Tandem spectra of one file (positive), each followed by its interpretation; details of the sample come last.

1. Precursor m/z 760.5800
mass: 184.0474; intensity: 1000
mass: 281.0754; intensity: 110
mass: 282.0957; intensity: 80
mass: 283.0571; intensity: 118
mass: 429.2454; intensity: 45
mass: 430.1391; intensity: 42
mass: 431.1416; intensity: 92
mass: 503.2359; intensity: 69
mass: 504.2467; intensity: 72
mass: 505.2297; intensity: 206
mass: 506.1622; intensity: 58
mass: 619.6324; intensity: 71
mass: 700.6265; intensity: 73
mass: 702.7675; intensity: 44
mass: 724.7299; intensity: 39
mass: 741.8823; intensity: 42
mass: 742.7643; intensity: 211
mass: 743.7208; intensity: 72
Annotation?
Tentative composition C42H83NO8P+. This scan alone may not settle the call. Some main peaks are unassigned, so the spectrum may be mixed. Retention time: 5047 s.

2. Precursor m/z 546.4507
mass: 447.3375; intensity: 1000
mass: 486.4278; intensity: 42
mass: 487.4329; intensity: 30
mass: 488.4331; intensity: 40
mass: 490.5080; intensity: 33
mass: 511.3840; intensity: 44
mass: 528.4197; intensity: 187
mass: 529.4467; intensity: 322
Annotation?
Tentative composition C34H60NO4+. This scan alone may not settle the call. Retention time: 5054 s.

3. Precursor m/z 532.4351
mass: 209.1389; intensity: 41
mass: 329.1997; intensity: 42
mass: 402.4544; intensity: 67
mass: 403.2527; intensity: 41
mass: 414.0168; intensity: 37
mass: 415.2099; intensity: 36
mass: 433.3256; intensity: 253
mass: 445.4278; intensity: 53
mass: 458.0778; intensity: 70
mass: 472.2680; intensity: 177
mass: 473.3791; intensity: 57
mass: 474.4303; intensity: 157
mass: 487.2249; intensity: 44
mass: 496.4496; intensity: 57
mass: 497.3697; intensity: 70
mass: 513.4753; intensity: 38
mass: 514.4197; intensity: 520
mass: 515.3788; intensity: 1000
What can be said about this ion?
Tentative composition C33H58NO4+. Retention time: 5079 s.

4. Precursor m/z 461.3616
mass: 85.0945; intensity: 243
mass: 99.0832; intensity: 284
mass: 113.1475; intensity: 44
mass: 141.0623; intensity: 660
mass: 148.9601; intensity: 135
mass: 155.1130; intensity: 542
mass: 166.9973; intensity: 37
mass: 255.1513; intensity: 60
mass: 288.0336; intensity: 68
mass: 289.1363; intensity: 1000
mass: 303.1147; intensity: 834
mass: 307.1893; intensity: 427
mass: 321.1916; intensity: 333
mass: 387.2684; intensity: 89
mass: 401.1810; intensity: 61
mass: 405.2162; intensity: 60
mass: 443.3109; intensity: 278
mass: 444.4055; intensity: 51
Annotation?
The ion is C29H49O4+. This scan alone may not settle the call. Some main peaks are unassigned, so the spectrum may be mixed. Retention time: 5082 s.

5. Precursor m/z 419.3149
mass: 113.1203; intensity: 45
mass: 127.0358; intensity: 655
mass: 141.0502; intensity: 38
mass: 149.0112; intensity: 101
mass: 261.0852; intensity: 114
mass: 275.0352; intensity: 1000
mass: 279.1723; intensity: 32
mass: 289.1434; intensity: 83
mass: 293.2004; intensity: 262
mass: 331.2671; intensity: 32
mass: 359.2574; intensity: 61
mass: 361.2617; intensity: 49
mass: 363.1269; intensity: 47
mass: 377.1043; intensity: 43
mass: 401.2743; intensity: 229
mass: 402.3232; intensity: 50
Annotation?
Tentative composition C26H43O4+. Some main peaks are unassigned, so the spectrum may be mixed. Retention time: 5085 s.

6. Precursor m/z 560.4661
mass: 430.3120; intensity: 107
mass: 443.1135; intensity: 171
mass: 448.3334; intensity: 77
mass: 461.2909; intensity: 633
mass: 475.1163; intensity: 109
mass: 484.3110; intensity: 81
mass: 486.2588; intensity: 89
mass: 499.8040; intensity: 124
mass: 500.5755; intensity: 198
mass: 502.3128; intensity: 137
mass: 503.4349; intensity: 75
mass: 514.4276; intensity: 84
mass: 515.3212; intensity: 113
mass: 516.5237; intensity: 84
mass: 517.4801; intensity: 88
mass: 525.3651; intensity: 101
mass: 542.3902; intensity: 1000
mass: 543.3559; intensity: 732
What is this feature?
Tentative composition C35H62NO4+. This scan alone may not settle the call. Some main peaks are unassigned, so the spectrum may be mixed. Retention time: 5087 s.

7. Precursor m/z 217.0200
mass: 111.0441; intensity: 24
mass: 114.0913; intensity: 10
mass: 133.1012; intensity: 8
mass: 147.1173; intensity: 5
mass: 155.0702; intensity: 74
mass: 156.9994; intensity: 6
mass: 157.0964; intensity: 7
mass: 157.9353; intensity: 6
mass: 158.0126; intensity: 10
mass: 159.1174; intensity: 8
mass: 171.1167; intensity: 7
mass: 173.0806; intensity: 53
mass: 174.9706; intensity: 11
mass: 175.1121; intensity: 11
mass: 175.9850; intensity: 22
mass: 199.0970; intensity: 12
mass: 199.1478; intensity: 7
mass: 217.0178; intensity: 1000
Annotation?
Unknown. Retention time: 5110 s.

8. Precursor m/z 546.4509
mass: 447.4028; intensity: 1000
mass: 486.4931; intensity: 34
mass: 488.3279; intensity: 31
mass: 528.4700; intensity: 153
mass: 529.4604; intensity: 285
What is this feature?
Tentative composition C34H60NO4+. This scan alone may not settle the call. Retention time: 5116 s.

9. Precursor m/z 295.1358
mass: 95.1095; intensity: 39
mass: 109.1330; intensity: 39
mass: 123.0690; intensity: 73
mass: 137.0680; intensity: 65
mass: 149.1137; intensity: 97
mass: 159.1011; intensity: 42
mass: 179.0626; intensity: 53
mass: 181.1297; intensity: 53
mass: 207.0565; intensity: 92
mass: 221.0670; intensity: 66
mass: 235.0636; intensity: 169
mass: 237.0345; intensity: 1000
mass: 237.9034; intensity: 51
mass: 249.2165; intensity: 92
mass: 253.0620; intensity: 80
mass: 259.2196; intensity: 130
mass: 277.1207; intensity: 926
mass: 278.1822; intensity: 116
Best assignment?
Likely siloxane background ion. This scan alone may not settle the call. Retention time: 5121 s.

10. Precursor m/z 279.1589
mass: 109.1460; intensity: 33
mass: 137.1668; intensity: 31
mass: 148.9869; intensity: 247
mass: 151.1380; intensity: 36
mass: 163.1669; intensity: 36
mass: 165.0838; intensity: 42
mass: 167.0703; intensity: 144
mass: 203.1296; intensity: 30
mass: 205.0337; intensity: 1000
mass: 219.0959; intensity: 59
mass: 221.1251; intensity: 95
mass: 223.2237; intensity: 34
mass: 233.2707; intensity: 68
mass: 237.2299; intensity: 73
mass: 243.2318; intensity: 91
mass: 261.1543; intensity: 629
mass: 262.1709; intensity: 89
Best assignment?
Tentative composition C16H23O4+. Some main peaks are unassigned, so the spectrum may be mixed. Retention time: 5132 s.

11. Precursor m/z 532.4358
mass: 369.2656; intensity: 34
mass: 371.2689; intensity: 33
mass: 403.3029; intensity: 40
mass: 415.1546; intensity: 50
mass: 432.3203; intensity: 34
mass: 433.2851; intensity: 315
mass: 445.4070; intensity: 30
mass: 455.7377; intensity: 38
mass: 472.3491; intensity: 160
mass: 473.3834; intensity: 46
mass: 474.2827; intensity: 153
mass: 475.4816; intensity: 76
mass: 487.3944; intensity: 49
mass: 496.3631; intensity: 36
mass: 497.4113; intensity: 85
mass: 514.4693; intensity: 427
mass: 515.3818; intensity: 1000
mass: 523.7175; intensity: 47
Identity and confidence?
Tentative composition C33H58NO4+. This scan alone may not settle the call. Some main peaks are unassigned, so the spectrum may be mixed. Retention time: 5142 s.

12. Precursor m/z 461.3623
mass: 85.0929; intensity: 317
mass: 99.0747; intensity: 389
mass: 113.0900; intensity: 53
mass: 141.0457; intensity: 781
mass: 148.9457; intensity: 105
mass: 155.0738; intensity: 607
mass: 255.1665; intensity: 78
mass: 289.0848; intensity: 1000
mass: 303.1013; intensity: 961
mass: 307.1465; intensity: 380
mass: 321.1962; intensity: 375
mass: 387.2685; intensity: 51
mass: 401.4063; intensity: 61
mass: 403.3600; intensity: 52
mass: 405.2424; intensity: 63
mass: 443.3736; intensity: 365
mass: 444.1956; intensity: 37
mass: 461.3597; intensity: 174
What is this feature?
The ion is C29H49O4+. This scan alone may not settle the call. Some main peaks are unassigned, so the spectrum may be mixed. Retention time: 5144 s.

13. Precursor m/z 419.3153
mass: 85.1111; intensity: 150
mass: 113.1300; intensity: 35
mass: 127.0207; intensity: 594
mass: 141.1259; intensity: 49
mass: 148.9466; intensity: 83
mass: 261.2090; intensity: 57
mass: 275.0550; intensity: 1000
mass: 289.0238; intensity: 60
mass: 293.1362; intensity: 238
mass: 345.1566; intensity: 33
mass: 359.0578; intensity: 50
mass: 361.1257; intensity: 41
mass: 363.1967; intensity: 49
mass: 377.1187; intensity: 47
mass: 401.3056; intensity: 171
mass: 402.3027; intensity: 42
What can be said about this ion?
Tentative composition C26H43O4+. Some main peaks are unassigned, so the spectrum may be mixed. Retention time: 5146 s.

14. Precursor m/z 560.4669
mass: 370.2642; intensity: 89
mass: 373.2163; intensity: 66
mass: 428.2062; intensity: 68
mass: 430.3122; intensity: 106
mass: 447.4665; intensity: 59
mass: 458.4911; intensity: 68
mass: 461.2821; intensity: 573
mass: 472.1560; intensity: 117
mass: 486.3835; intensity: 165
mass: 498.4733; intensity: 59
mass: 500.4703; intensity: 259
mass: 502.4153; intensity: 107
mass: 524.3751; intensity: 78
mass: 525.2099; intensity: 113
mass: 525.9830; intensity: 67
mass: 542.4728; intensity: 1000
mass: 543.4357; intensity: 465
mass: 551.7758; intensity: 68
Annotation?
Tentative composition C35H62NO4+. This scan alone may not settle the call. Retention time: 5149 s.

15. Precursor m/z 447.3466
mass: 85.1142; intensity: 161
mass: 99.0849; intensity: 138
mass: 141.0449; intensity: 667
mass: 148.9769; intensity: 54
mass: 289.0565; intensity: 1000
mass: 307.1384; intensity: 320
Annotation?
Tentative composition C28H47O4+. This scan alone may not settle the call. Some main peaks are unassigned, so the spectrum may be mixed. Retention time: 5177 s.

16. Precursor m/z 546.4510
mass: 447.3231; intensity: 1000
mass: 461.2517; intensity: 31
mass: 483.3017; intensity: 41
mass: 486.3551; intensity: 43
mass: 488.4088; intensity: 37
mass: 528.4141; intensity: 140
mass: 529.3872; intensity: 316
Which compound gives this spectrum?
Tentative composition C34H60NO4+. This scan alone may not settle the call. Some main peaks are unassigned, so the spectrum may be mixed. Retention time: 5178 s.

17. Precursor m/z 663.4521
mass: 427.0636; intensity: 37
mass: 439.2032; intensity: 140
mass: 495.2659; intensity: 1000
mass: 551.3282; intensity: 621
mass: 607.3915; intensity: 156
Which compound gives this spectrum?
[M+H]+ of C42H63O4P, probably Tris(2,4-di-tert-butylphenyl)phosphate, CC(C)(C)c1ccc(OP(=O)(Oc2ccc(C(C)(C)C)cc2C(C)(C)C)Oc2ccc(C(C)(C)C)cc2C(C)(C)C)c(C(C)(C)C)c1. Class: Organic phosphoric acids and derivatives. Retention time: 5183 s.
Possible structures for C42H63O4P [M+H]+ (probability): Tris(2,4-di-tert-butylphenyl)phosphate, CC(C)(C)c1ccc(OP(=O)(Oc2ccc(C(C)(C)C)cc2C(C)(C)C)Oc2ccc(C(C)(C)C)cc2C(C)(C)C)c(C(C)(C)C)c1, p=0.80; tris(3,5-ditert-butylphenyl) phosphate, CC(C)(C)c1cc(OP(=O)(Oc2cc(C(C)(C)C)cc(C(C)(C)C)c2)Oc2cc(C(C)(C)C)cc(C(C)(C)C)c2)cc(C(C)(C)C)c1, p=0.04; not listed, p=0.16
Peaks: 439.2032 = C26H32O4P+; 495.2659 = C30H40O4P+; 551.3282 = C34H48O4P+; 607.3915 = C38H56O4P+ (loss of C4H8)

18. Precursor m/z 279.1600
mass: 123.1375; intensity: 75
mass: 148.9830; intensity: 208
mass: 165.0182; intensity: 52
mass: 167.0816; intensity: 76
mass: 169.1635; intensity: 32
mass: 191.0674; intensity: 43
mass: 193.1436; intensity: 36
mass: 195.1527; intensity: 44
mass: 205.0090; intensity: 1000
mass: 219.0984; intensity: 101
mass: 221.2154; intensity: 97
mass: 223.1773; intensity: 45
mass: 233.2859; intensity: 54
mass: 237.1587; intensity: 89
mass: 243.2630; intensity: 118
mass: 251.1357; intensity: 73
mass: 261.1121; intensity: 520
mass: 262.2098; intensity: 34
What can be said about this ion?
The ion is C16H23O4+. This scan alone may not settle the call. Some main peaks are unassigned, so the spectrum may be mixed. Retention time: 5195 s.

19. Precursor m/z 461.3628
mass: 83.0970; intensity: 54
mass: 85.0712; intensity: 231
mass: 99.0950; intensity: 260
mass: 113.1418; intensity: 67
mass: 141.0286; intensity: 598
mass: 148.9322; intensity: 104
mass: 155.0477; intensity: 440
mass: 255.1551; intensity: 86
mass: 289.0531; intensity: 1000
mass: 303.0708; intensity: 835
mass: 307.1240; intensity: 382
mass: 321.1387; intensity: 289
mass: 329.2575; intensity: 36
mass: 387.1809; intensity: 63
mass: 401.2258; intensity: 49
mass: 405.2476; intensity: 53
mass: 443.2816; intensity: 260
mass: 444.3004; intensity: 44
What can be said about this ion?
Tentative composition C29H49O4+. This scan alone may not settle the call. Some main peaks are unassigned, so the spectrum may be mixed. Retention time: 5207 s.

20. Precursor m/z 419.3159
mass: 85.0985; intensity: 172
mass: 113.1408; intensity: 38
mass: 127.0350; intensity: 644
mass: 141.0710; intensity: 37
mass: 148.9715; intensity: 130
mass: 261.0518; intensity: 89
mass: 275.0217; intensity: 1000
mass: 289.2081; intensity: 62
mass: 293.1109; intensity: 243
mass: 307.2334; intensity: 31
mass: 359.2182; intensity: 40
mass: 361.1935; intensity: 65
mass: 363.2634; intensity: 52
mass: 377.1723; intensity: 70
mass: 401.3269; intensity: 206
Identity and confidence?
Tentative composition C26H43O4+. This scan alone may not settle the call. Some main peaks are unassigned, so the spectrum may be mixed. Retention time: 5209 s.

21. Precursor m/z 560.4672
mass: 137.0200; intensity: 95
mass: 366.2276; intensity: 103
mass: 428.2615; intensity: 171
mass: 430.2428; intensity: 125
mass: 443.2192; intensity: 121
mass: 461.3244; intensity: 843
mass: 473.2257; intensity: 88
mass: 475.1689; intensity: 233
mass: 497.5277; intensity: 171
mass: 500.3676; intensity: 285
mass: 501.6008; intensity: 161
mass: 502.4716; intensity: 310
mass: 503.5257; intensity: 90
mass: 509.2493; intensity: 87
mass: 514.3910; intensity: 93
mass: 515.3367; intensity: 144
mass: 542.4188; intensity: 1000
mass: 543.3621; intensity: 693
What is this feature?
Tentative composition C35H62NO4+. This scan alone may not settle the call. Some main peaks are unassigned, so the spectrum may be mixed. Retention time: 5211 s.

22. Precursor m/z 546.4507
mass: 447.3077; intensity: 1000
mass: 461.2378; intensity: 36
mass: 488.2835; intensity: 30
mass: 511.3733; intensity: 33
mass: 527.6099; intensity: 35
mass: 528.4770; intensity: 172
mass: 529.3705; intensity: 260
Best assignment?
Tentative composition C34H60NO4+. This scan alone may not settle the call. Some main peaks are unassigned, so the spectrum may be mixed. Retention time: 5240 s.

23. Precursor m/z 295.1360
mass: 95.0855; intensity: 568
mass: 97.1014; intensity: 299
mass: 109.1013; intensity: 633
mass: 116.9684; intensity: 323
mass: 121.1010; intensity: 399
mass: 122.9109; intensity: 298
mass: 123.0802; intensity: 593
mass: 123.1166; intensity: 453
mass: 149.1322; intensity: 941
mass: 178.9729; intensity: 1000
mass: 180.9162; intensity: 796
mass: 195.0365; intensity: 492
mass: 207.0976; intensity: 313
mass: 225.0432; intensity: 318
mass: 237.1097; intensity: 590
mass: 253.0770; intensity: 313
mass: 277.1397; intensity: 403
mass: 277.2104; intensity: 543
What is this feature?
Likely siloxane background ion. This scan alone may not settle the call. Retention time: 5245 s.

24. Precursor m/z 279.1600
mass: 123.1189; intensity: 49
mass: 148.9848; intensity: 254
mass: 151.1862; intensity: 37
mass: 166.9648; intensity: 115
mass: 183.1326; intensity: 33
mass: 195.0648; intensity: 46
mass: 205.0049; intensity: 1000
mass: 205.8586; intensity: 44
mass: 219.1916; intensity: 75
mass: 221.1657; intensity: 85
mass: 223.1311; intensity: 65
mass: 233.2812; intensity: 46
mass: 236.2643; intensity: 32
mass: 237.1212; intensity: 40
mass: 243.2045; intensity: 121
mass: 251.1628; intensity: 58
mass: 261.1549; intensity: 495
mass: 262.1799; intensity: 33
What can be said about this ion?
Tentative composition C16H23O4+. This scan alone may not settle the call. Some main peaks are unassigned, so the spectrum may be mixed. Retention time: 5257 s.

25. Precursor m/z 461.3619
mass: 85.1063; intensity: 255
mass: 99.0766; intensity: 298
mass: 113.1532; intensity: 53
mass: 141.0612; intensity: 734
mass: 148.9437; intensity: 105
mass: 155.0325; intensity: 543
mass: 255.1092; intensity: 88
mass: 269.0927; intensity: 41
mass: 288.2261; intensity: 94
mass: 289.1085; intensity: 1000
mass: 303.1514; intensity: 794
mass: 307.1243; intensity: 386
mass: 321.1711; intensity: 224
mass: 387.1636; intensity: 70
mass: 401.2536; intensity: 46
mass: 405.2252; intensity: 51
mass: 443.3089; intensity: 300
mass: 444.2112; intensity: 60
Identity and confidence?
The ion is C29H49O4+. This scan alone may not settle the call. Some main peaks are unassigned, so the spectrum may be mixed. Retention time: 5269 s.

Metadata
Species: Mus musculus
MS platform: LTQ Orbitrap Velos
Study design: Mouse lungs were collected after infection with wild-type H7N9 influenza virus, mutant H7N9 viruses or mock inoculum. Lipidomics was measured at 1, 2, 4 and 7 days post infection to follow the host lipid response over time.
Run details: material: lung; method: lipidomics LC-MS/MS positive mode, LTQ Orbitrap Velos; time: 2 days
Title: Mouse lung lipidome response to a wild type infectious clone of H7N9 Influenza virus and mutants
